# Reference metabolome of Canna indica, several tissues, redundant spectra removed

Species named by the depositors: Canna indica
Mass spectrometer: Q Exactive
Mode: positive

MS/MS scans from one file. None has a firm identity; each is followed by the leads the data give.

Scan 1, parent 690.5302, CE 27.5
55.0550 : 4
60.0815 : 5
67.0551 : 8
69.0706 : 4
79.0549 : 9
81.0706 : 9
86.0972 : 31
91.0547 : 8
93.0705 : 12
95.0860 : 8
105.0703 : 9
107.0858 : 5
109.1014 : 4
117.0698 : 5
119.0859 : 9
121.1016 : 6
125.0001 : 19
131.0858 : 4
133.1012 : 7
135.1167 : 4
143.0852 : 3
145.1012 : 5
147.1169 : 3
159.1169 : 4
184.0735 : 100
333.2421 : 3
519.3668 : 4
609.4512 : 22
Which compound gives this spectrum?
Small ions: 105.0703 C8H9+, 93.0705 C7H9+, 86.0972 C5H12N+, 81.0706 C6H9+, 79.0549 C6H7+. Formula: undetermined. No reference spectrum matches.

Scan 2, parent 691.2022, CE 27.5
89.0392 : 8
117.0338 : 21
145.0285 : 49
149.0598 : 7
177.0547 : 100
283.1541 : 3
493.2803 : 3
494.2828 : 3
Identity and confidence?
Main product ions: 177.0547 C10H9O3+, 145.0285 C9H5O2+, 117.0338 C8H5O+, 89.0392 C7H5+. Ion C36H35O14+, likely [M+H]+ of C36H34O14; structure open. (p = 0.87)

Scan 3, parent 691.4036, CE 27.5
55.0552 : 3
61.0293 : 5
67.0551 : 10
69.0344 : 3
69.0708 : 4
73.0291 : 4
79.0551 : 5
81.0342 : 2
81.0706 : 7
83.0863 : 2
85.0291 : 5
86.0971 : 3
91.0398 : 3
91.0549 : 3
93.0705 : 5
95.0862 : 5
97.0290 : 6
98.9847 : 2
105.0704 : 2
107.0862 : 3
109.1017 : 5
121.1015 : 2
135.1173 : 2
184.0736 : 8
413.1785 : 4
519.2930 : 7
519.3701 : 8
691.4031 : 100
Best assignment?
Small ions: 97.0290 C5H5O2+, 95.0862 C7H11+, 93.0705 C7H9+, 85.0291 C4H5O2+, 81.0706 C6H9+. Formula: undetermined. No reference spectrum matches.

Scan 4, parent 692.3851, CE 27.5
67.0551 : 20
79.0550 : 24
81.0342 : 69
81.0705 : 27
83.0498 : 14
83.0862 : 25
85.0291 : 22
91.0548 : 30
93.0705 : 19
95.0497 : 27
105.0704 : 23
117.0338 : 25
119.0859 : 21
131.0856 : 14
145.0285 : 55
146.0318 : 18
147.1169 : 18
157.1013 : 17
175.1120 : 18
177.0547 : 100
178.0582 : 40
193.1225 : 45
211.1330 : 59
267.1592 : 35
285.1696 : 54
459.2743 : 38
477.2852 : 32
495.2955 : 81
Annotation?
Main product ions: 495.2955 C27H43O8+, 211.1330 C12H19O3+, 193.1225 C12H17O2+, 177.0547 C10H9O3+, 145.0285 C9H5O2+, 81.0342 C5H5O+. A weak lead: MGDG 24:4;O4, C33H54O14, [M+NH4]+. (p = 0.55)

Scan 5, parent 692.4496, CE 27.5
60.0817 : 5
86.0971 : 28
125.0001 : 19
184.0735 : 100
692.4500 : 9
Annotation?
Assigned ions: 184.0735 C5H15NO4P+, 125.0001 C2H6O4P+, 86.0971 C5H12N+, 60.0817 C3H10N+. Tentative composition C35H67NO10P+.

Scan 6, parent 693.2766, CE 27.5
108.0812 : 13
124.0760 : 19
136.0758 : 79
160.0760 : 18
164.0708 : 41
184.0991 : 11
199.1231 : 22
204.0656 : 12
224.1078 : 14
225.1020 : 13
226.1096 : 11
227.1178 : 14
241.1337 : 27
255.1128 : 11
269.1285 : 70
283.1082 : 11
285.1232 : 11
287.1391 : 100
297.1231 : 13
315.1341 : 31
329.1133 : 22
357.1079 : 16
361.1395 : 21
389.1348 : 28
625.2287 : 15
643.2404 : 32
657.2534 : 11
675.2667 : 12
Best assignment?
Peaks explained: 643.2404 C34H35N4O9+, 315.1341 C17H19N2O4+, 287.1391 C16H19N2O3+, 269.1285 C16H17N2O2+, 164.0708 C9H10NO2+, 136.0758 C8H10NO+. Ion C35H41N4O11+, likely [M+H]+ of C35H40N4O11; structure open. (p = 0.80)

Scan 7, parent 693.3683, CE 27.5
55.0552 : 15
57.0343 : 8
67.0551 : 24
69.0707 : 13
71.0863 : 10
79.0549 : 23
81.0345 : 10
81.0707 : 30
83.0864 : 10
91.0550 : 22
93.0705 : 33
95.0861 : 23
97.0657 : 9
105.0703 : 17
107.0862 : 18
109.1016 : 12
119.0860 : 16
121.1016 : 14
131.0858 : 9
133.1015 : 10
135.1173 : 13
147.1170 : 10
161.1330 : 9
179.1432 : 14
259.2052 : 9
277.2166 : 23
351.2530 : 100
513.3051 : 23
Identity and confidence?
Precursor loses C6H12O6 to 513.3051. Peaks explained: 277.2166 C18H29O2+, 95.0861 C7H11+, 93.0705 C7H9+, 81.0707 C6H9+, 79.0549 C6H7+, 67.0551 C5H7+. Tentative composition C33H57O15+. (p = 0.63)

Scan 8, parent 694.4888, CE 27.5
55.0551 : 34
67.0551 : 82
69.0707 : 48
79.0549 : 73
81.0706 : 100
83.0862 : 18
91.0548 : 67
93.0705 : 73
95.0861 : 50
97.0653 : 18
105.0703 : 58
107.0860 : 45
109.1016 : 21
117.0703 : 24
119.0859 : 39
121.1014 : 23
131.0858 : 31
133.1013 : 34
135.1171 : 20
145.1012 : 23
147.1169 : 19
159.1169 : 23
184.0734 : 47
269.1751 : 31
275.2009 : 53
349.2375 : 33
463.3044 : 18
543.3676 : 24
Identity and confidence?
Small ions: 105.0703 C8H9+, 93.0705 C7H9+, 91.0548 C7H7+, 81.0706 C6H9+, 79.0549 C6H7+. Possible markers: 91.0548 (benzyl or tropylium). Formula: undetermined. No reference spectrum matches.

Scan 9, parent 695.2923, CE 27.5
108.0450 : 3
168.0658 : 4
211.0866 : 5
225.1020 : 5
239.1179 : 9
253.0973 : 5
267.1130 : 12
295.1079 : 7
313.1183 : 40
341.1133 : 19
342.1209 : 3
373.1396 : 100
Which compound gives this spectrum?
Fragment formulas: 373.1396 C19H21N2O6+, 341.1133 C18H17N2O5+, 267.1130 C16H15N2O2+. Ion C35H43N4O11+, likely [M+H]+ of C35H42N4O11; structure open. Class: Tetrapyrroles and derivatives. (p = 0.81)

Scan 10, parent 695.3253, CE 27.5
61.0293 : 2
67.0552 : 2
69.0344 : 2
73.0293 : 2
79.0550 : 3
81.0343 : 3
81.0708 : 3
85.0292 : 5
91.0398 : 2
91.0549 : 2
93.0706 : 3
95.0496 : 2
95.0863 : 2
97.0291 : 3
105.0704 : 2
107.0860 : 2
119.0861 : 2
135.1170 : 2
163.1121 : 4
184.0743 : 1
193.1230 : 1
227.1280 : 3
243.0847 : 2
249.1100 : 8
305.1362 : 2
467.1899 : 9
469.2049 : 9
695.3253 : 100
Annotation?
Main product ions: 469.2049 C21H34NaO10+, 467.1899 C21H32NaO10+. Tentative composition C33H52NaO14+. (p = 0.56)

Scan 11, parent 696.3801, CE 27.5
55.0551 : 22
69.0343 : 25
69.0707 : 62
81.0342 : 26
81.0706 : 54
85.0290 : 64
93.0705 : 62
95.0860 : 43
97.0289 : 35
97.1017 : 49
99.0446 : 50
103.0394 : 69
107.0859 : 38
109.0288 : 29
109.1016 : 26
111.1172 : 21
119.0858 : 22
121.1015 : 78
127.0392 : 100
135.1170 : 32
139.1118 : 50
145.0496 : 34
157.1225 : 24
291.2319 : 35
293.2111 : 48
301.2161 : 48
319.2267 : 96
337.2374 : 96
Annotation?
Main product ions: 127.0392 C6H7O3+, 121.1015 C9H13+. Tentative composition C32H58NO15+. (p = 0.82)

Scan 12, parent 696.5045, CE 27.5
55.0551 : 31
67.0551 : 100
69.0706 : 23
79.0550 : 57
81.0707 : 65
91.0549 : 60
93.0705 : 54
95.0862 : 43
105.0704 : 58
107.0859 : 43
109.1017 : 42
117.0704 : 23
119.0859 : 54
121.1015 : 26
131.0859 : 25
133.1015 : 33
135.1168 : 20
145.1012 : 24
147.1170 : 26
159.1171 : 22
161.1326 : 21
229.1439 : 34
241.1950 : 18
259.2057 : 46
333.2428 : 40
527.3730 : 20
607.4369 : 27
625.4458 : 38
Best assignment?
Small ions: 119.0859 C9H11+, 105.0704 C8H9+, 91.0549 C7H7+, 81.0707 C6H9+, 79.0550 C6H7+. Possible markers: 91.0549 (benzyl or tropylium). Formula: undetermined. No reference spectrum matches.

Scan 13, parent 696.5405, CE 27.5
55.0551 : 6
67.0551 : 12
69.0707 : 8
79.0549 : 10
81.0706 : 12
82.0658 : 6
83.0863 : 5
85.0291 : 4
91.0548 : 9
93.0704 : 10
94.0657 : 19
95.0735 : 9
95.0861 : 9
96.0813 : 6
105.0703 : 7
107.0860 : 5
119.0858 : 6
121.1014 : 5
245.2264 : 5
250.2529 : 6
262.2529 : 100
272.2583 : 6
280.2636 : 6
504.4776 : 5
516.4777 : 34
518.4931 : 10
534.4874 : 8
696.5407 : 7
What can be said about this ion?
Precursor loses C6H12O6 to 516.4777. A weak lead: HexCer 34:3;O2, C40H73NO8, [M+H]+. (p = 0.56)

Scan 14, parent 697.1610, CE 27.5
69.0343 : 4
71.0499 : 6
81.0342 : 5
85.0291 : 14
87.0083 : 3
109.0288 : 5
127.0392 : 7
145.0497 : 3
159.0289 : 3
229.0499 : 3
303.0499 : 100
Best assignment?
Assigned ions: 127.0392 C6H7O3+, 85.0291 C4H5O2+, 71.0499 C4H7O+. Composition C30H33O19+; not identified further.

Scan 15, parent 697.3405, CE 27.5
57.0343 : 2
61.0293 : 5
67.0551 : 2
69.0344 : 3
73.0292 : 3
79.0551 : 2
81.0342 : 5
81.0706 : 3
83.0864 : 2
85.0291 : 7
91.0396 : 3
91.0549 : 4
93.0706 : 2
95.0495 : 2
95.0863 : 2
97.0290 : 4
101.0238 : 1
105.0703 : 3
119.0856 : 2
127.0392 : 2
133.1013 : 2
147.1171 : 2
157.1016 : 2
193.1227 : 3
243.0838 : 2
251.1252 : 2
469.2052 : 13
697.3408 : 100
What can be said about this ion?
Fragments: 469.2052 C21H34NaO10+, 85.0291 C4H5O2+. A weak lead: MGDG 24:4;O4, C33H54O14, [M+Na]+. (p = 0.52)
